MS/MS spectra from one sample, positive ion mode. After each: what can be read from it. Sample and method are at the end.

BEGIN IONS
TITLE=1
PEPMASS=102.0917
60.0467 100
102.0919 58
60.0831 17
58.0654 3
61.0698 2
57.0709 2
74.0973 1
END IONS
Best ion formula, uncertain: C5H12NO+. Retention 153 s.

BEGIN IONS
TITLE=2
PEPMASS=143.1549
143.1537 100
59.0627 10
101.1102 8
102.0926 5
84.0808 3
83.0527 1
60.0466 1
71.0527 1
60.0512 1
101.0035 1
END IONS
Best ion formula, uncertain: C8H19N2+. This spectrum alone may not be enough to confirm it. Retention 153 s.

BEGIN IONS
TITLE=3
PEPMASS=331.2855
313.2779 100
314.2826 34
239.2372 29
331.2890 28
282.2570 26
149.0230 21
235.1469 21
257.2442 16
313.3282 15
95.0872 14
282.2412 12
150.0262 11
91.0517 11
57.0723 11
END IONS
Ion formula C19H39O4+; adduct and structure open. Retention 155 s.

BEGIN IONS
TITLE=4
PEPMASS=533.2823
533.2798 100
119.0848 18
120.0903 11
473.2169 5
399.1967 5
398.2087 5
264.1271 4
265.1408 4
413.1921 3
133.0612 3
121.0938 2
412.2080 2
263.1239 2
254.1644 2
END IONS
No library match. No formula scored well. By mass alone: 119.0848 C9H11+. Retention 156 s.

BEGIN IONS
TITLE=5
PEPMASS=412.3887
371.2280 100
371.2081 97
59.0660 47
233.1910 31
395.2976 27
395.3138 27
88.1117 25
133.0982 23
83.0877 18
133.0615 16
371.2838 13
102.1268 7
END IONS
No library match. No formula scored well. By mass alone: 102.1268 C6H16N+, 88.1117 C5H14N+. Retention 167 s.

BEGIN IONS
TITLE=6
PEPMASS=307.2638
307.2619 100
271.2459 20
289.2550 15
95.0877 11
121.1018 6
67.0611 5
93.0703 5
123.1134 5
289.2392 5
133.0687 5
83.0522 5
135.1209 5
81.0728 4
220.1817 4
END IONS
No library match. No formula scored well. By mass alone: 121.1018 C9H13+, 93.0703 C7H9+. Retention 169 s.

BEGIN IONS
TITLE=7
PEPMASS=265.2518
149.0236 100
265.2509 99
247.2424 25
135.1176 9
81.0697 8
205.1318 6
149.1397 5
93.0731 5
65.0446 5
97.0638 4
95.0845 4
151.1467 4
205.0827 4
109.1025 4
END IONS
Ion formula C18H33O+; adduct and structure open. Retention 171 s.

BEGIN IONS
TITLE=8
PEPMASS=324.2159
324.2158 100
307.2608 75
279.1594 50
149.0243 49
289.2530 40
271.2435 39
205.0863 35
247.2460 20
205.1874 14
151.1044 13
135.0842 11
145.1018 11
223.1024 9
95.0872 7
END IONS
Best ion formula, uncertain: C18H30NO4+. This scan alone may not settle the call. Retention 172 s.

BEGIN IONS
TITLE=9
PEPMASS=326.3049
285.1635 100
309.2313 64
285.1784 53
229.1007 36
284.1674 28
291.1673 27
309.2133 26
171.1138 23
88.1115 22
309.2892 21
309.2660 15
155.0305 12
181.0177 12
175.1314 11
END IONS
Best ion formula, uncertain: C20H40NO2+. Retention 172 s.

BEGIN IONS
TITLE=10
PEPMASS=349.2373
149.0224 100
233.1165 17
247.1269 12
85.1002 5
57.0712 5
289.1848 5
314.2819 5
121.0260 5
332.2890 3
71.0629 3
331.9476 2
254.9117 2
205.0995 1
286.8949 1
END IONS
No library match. Tentative formulas, best first: C21H33O4+, score 0.64. Top candidate: [M+H]+ of C21H32O4. Assuming C21H33O4+: main product ions: 233.1165 C14H17O3+, 149.0224 C8H5O3+, 85.1002 C6H13+. Retention 172 s.

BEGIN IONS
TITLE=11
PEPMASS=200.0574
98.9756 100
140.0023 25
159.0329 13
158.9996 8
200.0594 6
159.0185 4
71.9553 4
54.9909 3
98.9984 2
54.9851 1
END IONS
Likely calcium adduct ion: CaC5H15NO3Na+. (p = 0.61). Retention 174 s.

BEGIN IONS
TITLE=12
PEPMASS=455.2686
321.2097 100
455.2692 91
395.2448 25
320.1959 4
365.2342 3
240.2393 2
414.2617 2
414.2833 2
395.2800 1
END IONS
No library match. Tentative formulas, best first: C21H43O8S+, score 0.36. Losses from the precursor: C2H4O2 to 395.2448. Retention 175 s.

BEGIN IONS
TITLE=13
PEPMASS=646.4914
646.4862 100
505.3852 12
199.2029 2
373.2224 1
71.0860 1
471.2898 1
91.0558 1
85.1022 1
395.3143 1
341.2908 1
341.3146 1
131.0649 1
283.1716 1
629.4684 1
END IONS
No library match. No formula scored well. By mass alone: 85.1022 C6H13+, 71.0860 C5H11+. Retention 176 s.

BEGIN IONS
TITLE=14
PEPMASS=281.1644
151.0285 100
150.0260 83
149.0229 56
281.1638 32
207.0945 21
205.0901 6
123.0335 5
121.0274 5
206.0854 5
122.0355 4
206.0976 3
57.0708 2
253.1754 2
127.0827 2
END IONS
Best ion formula, uncertain: C16H23O4+. What was isolated is the M+2 isotope of that ion. Retention 177 s.

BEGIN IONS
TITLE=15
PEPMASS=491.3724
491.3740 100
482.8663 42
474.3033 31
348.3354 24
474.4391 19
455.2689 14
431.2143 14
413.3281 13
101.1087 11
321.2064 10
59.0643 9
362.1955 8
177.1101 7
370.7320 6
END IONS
Best ion formula, uncertain: C28H52NaO5+. This spectrum alone may not be enough to confirm it. Retention 178 s.

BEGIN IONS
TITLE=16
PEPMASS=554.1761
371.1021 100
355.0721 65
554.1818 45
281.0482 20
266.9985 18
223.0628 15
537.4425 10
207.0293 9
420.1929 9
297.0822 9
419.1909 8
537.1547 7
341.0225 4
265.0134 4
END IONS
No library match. Tentative formulas, best first: C25H29N3NaO10+, score 0.08. Retention 178 s.

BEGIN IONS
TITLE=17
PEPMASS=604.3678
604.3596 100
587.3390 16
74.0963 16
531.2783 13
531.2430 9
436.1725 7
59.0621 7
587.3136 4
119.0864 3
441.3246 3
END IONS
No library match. Tentative formulas, best first: C30H54NO11+, score 0.30; C37H51ClN3O2+, score 0.08. Losses from the precursor: NH3 to 587.3390. By mass alone: 119.0864 C9H11+, 74.0963 C4H12N+. Retention 181 s.

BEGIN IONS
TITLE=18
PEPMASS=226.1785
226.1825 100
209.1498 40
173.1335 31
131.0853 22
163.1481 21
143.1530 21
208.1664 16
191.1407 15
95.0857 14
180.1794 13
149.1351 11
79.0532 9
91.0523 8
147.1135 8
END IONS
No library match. No formula scored well. Losses from the precursor: H2O to 208.1664, H2O + NH3 to 191.1407. By mass alone: 163.1481 C12H19+, 95.0857 C7H11+. Retention 181 s.

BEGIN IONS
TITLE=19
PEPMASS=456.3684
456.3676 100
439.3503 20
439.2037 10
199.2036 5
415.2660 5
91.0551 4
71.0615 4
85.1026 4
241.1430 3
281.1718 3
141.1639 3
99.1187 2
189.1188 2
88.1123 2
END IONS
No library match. No formula scored well. By mass alone: 141.1639 C10H21+, 91.0551 C7H7+, 88.1123 C5H14N+. Retention 182 s.

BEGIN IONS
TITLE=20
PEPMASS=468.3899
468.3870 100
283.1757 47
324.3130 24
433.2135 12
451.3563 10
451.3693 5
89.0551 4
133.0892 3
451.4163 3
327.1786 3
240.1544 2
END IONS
Best ion formula, uncertain: C24H54NO7+. This spectrum alone may not be enough to confirm it. Retention 182 s.

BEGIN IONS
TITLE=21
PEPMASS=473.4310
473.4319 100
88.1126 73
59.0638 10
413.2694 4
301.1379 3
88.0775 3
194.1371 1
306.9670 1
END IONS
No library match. Tentative formulas, best first: C27H57N2O4+, score 0.18. By mass alone: 88.1126 C5H14N+. Retention 182 s.

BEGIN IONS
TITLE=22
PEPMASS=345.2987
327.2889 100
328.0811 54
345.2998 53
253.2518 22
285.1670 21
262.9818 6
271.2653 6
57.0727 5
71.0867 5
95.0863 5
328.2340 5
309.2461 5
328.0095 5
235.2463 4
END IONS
Tentatively the lipid MG 17:0 (C20H40O4, [M+H]+). (p = 0.53). Retention 198 s.
Peak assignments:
345.2998 C20H41O4+ (precursor)
327.2889 C20H39O3+ loss of H2O
253.2518 C17H33O+ loss of C3H8O3
95.0863 C7H11+

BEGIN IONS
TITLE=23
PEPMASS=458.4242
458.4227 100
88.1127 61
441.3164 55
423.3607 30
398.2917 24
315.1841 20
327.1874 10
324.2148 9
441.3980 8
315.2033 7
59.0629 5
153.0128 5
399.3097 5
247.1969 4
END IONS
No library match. No formula scored well. Losses from the precursor: NH3 to 441.3980. By mass alone: 88.1127 C5H14N+. Retention 206 s.

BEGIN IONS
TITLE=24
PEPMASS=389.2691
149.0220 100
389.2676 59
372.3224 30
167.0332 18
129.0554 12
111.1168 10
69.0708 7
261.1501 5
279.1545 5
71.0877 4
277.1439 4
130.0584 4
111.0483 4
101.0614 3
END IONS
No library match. No formula scored well. By mass alone: 129.0554 C6H9O3+, 111.1168 C8H15+, 69.0708 C5H9+. Retention 212 s.

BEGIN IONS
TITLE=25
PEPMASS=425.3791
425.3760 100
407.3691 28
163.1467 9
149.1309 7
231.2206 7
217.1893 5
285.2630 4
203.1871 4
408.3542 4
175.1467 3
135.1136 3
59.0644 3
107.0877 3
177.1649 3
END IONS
Ion formula C30H49O+; adduct and structure open. Retention 213 s.

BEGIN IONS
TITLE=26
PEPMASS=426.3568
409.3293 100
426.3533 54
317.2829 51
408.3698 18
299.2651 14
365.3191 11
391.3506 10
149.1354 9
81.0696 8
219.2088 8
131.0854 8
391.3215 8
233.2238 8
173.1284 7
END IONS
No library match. Tentative formulas, best first: C25H48NO4+, score 0.61. Assuming C25H48NO4+: fragment formulas: 409.3293 C25H45O4+, 391.3215 C25H43O3+, 317.2829 C22H37O+, 131.0854 C10H11+, 81.0696 C6H9+. Losses from the precursor: NH3 to 409.3293. Retention 213 s.

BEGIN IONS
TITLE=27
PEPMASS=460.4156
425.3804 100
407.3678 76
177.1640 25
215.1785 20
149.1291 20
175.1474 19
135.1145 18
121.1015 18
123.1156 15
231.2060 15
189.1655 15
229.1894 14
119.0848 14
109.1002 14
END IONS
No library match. Tentative formulas, best first: C30H54NO2+, score 0.73. Top candidate: [M+H]+ of C30H53NO2. Assuming C30H54NO2+: peaks explained: 407.3678 C30H47+, 215.1785 C16H23+, 177.1640 C13H21+, 175.1474 C13H19+, 123.1156 C9H15+, 121.1015 C9H13+, 119.0848 C9H11+, 109.1002 C8H13+. Retention 213 s.

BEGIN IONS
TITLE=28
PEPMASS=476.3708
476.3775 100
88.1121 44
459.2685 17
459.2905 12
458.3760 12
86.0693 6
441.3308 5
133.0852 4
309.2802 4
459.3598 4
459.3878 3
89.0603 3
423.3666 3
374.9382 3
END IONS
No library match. No formula scored well. Losses from the precursor: H2O + NH3 to 441.3308. By mass alone: 89.0603 C4H9O2+, 88.1121 C5H14N+. Retention 213 s.

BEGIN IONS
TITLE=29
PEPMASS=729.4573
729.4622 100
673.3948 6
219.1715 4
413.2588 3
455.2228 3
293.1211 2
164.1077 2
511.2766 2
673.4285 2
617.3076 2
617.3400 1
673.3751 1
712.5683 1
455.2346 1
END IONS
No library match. No formula scored well. Losses from the precursor: C4H8 to 673.3948. By mass alone: 164.1077 C10H14NO+. Retention 214 s.

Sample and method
Organism: Homo sapiens
Material: cells
Genotype: LOC antisense knockdown
Strain: HuH-7_Lok
Dose: 200 uM
Method: positive mode QTOF
Medium: delipidated serum DMEM
Treatment: BSA-oleic acid
Time: 24 hours
Dataset: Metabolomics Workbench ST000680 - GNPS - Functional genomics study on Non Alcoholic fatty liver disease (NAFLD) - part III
